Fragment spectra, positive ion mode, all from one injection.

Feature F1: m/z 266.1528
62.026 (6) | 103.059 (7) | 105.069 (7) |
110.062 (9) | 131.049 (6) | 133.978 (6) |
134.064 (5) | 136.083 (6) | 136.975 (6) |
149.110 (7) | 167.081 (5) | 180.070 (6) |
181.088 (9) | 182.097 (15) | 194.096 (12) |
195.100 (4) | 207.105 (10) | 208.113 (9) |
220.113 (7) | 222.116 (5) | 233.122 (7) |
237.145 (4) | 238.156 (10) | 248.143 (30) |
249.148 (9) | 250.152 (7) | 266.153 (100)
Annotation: Ion C18H20NO+, likely [M+H]+ of C18H19NO; structure open. Eluted at 2.7 min.

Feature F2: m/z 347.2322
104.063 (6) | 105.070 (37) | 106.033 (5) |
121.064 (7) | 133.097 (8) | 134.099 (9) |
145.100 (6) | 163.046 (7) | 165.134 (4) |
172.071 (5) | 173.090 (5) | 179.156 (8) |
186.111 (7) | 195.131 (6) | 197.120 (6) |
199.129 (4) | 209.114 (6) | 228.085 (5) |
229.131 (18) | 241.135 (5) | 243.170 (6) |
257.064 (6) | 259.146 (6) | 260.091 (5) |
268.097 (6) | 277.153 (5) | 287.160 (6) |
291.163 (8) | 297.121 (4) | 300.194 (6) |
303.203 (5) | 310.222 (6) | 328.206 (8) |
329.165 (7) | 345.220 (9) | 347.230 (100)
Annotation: Small ions: 145.100 C11H13+, 133.097 C5H13N2O2+, 105.070 C8H9+. Eluted at 2.8 min.

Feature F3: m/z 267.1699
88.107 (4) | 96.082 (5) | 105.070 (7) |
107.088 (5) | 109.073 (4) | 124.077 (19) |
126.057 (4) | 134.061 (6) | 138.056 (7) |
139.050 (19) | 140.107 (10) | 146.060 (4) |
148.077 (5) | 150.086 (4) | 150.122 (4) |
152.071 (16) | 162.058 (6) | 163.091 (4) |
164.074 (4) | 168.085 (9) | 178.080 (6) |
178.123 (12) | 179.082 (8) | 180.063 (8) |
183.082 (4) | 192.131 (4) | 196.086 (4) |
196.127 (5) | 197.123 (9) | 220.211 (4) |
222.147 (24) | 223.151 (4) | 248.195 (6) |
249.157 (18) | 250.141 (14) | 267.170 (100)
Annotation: Ion C14H23N2O3+, likely [M+H]+ of C14H22N2O3; structure open. Eluted at 2.8 min.

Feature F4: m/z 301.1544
46.038 (4) | 103.053 (9) | 105.069 (60) C8H9+ |
106.080 (8) | 110.060 (7) C6H8NO+ | 125.081 (4) |
131.051 (4) | 136.077 (6) | 139.055 (8) |
140.048 (5) | 148.076 (7) C9H10NO+ | 152.069 (12) |
168.092 (5) | 174.092 (8) C11H12NO+ | 178.119 (6) |
187.084 (4) | 191.049 (4) | 195.044 (4) |
197.130 (8) | 201.102 (5) C12H13N2O+ | 208.100 (4) |
238.111 (6) | 240.137 (5) C16H18NO+ | 247.143 (5) C14H19N2O2+ |
253.138 (5) | 255.108 (7) | 256.131 (14) C16H18NO2+ |
268.174 (6) | 273.145 (4) | 275.148 (5) |
282.186 (7) | 283.142 (15) C17H19N2O2+ | 284.128 (22) C17H18NO3+ |
285.127 (8) | 299.143 (8) | 301.154 (100) C17H21N2O3+ precursor
Annotation: Ion C17H21N2O3+, likely [M+H]+ of C17H20N2O3; structure open. Eluted at 2.8 min.

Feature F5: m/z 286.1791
104.056 (8) | 105.071 (21) | 106.072 (7) |
120.086 (8) | 130.121 (6) | 131.084 (6) |
136.073 (11) | 156.126 (9) | 184.113 (11) |
185.114 (10) | 189.160 (10) | 212.107 (11) C14H14NO+ |
212.141 (23) | 213.135 (8) | 217.182 (5) |
240.138 (100) C16H18NO+ | 241.140 (17) | 242.136 (6) |
266.219 (6) | 268.174 (9) | 286.179 (62) C18H24NO2+ precursor
Annotation: Best ion formula, uncertain: C18H24NO2+. Eluted at 3.3 min.

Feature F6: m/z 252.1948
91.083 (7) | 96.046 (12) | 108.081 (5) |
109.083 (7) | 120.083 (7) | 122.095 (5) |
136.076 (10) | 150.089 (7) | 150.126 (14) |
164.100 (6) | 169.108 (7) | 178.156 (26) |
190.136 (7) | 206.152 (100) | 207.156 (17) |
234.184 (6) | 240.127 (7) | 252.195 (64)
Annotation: Best ion formula, uncertain: C15H26NO2+. Eluted at 3.4 min.

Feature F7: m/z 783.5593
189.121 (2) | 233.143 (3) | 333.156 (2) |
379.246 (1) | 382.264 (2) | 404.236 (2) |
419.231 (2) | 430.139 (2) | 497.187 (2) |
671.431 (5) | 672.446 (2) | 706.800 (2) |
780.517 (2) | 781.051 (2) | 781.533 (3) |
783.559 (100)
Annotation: Best ion formula, uncertain: C42H80NaO11+. This ion alone may not settle the call. Eluted at 3.4 min.

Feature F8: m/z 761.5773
105.070 (8) C8H9+ | 107.086 (8) C8H11+ | 109.100 (7) C8H13+ |
119.085 (10) C9H11+ | 121.102 (12) | 131.086 (10) C10H11+ |
133.102 (11) C10H13+ | 134.104 (6) | 135.116 (12) C10H15+ |
137.095 (13) C9H13O+ | 143.085 (8) C11H11+ | 145.101 (9) C11H13+ |
147.116 (9) C11H15+ | 157.101 (7) C12H13+ | 159.116 (9) C12H15+ |
161.131 (7) C12H17+ | 171.118 (9) | 173.132 (9) C13H17+ |
175.114 (6) | 175.148 (8) C13H19+ | 177.162 (12) |
185.132 (11) C14H17+ | 187.148 (7) C14H19+ | 189.164 (8) C14H21+ |
191.141 (6) | 199.147 (10) C15H19+ | 201.162 (7) C15H21+ |
273.184 (11) C18H25O2+ | 315.230 (6) C21H31O2+ | 599.482 (7) |
689.527 (13) | 707.544 (7) C42H75O8+ | 725.557 (12) C42H77O9+ |
743.565 (28) C42H79O10+ | 744.568 (14) | 761.575 (100) C42H81O11+ precursor
Annotation: Ion C42H81O11+, likely [M+H]+ of C42H80O11; structure open. Eluted at 3.4 min.
Candidates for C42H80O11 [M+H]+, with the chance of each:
- Caylobolide B, CCCCC(C)C1CC(O)CCCC(O)CC(O)CC(O)CCCC(O)CCCC(O)CCCC(O)CCCC(O)CC(O)CCCC(C)=CC(=O)O1: 0.12
- other: 0.88

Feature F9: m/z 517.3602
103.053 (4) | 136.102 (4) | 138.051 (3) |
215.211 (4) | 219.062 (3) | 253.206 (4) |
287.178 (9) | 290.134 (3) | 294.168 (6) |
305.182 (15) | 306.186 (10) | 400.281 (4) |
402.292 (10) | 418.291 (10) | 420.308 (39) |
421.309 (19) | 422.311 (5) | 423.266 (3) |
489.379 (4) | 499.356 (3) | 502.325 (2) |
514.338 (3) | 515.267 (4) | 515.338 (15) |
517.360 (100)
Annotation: Ion C28H50N2NaO5+, likely [M+Na]+ of C28H50N2O5; structure open. Eluted at 4.1 min.

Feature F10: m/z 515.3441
105.066 (6) | 138.051 (8) | 157.130 (7) |
193.082 (42) | 208.136 (5) | 227.146 (6) |
243.083 (6) | 253.177 (5) C13H26NaO3+ | 259.137 (8) |
290.137 (63) C16H20NO4+ | 291.137 (15) | 294.169 (8) C16H24NO4+ |
305.182 (12) C15H26N2NaO3+ | 402.239 (4) | 402.294 (4) C23H41NNaO3+ |
418.293 (14) | 420.254 (4) | 420.309 (28) |
421.309 (17) | 499.351 (5) | 515.344 (100) C28H48N2NaO5+ precursor
Annotation: Best ion formula, uncertain: C28H48N2NaO5+. This scan alone may not settle the call. Eluted at 4.2 min.

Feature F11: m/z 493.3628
111.116 (17) C8H15+ | 116.071 (38) C5H10NO2+ | 121.104 (9) |
125.094 (9) | 128.110 (9) | 135.114 (10) |
139.112 (10) C9H15O+ | 140.144 (14) | 150.128 (8) C10H16N+ |
153.120 (8) | 156.139 (11) | 157.145 (9) |
166.120 (7) | 168.138 (27) C10H18NO+ | 170.154 (25) C10H20NO+ |
177.161 (15) | 184.133 (16) C10H18NO2+ | 186.149 (8) |
195.176 (10) | 222.149 (12) C13H20NO2+ | 223.146 (7) |
226.215 (70) C14H28NO+ | 227.218 (9) | 237.193 (21) |
253.190 (7) C14H25N2O2+ | 265.191 (34) C15H25N2O2+ | 266.192 (11) |
268.153 (100) C14H22NO4+ | 269.158 (23) | 281.192 (8) |
283.200 (47) C15H27N2O3+ | 284.206 (11) | 299.196 (9) C15H27N2O4+ |
378.296 (13) | 477.373 (8) | 493.362 (84) C28H49N2O5+ precursor
Annotation: Best ion formula, uncertain: C28H49N2O5+. Eluted at 4.3 min.

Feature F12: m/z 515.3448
131.012 (2) | 193.084 (3) | 200.161 (2) |
216.927 (2) | 262.144 (2) C15H20NO3+ | 287.062 (2) |
290.136 (8) | 292.143 (3) | 303.158 (2) C18H23O4+ |
307.128 (2) | 321.173 (4) | 346.656 (2) |
393.103 (2) | 400.283 (9) | 401.279 (2) |
418.203 (3) | 418.291 (46) C23H41NNaO4+ | 419.296 (16) |
420.302 (2) | 471.347 (2) | 497.335 (4) C28H46N2NaO4+ |
513.320 (3) | 515.345 (100) C28H48N2NaO5+ precursor
Annotation: Best ion formula, uncertain: C28H48N2NaO5+. Eluted at 4.4 min.

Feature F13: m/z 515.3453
105.060 (2) | 159.096 (2) | 174.054 (2) C10H8NO2+ |
194.081 (6) C10H12NO3+ | 195.073 (2) C7H12N2NaO3+ | 224.130 (5) C15H16N2+• |
238.141 (2) C11H21NNaO3+ | 285.158 (3) | 303.163 (2) |
321.176 (3) C15H26N2NaO4+ | 344.254 (14) C20H35NNaO2+ | 345.270 (1) |
356.285 (3) | 357.299 (3) C21H41O4+ | 400.276 (4) |
401.285 (2) | 401.319 (2) | 416.279 (3) C25H38NO4+ |
418.291 (23) C23H41NNaO4+ | 419.297 (7) | 420.314 (3) C28H40N2O+• |
459.319 (2) | 497.332 (6) C28H46N2NaO4+ | 513.311 (2) |
515.344 (100) C28H48N2NaO5+ precursor
Annotation: Best ion formula, uncertain: C28H48N2NaO5+. This scan alone may not settle the call. Eluted at 5.0 min.

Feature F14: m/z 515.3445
93.070 (5) C7H9+ | 116.071 (5) C5H10NO2+ | 139.055 (5) C11H7+ |
177.116 (4) | 209.140 (6) C12H19NO2+• | 242.127 (5) C14H19NaO2+• |
266.093 (4) | 348.148 (5) | 372.286 (4) C22H39NNaO2+ |
384.178 (5) | 390.748 (6) | 398.266 (17) |
399.272 (7) | 400.268 (11) C22H37N2NaO3+• | 403.231 (4) C21H34NNaO5+• |
418.290 (42) C23H41NNaO4+ | 419.297 (12) | 453.343 (4) C27H46N2NaO2+ |
487.344 (5) | 497.331 (7) C28H46N2NaO4+ | 499.316 (4) |
513.283 (5) | 513.330 (14) | 515.342 (100) C28H48N2NaO5+ precursor
Annotation: Best ion formula, uncertain: C28H48N2NaO5+. This scan alone may not settle the call. Eluted at 5.5 min.

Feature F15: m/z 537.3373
155.147 (6) | 279.192 (100) C15H28NaO3+ | 280.196 (30) |
281.195 (4) | 291.115 (5) | 301.159 (4) |
301.190 (9) | 302.189 (4) | 303.168 (5) |
310.110 (5) | 315.204 (6) | 433.204 (5) |
464.329 (6) | 493.364 (4) | 508.241 (5) |
535.368 (6) | 537.340 (59) C28H50NaO8+ precursor
Annotation: Tentatively CC(C)(C)CC(C)(C)c1ccc(OCCOCCOCCOCCOCCOCCOCCO)cc1 (C28H50O8, [M+Na]+). This scan alone may not settle the call. Eluted at 5.5 min.
Candidates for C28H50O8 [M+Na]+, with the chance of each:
- CC(C)(C)CC(C)(C)c1ccc(OCCOCCOCCOCCOCCOCCOCCO)cc1: 0.62
- other: 0.38

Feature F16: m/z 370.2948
105.068 (6) | 109.101 (10) C8H13+ | 119.086 (10) |
132.102 (44) C6H14NO2+ | 133.103 (12) | 140.108 (6) |
142.049 (16) C6H8NO3+ | 145.079 (8) | 153.094 (6) |
160.062 (11) | 175.151 (9) | 181.160 (24) |
189.163 (6) C14H21+ | 189.209 (8) | 190.166 (5) |
197.149 (7) | 207.176 (22) | 226.138 (7) |
228.158 (12) C12H22NO3+ | 256.107 (8) | 292.260 (30) |
293.263 (14) | 305.216 (7) | 320.258 (5) C20H34NO2+ |
338.268 (100) C20H36NO3+ | 339.273 (14) | 368.255 (8)
Annotation: Best ion formula, uncertain: C21H40NO4+. Eluted at 5.6 min.

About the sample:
Source: Alcyonacea (coral)
MS platform: maXis 4G
Preparation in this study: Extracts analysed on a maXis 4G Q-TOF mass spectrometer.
Study design: Extracts of coral samples and some cyanobacterial collections were profiled by LC-MS/MS for a GNPS molecular networking survey.
Method: maXis 4G, LC-MS/MS
Material: coral extract
Study: SIO coral
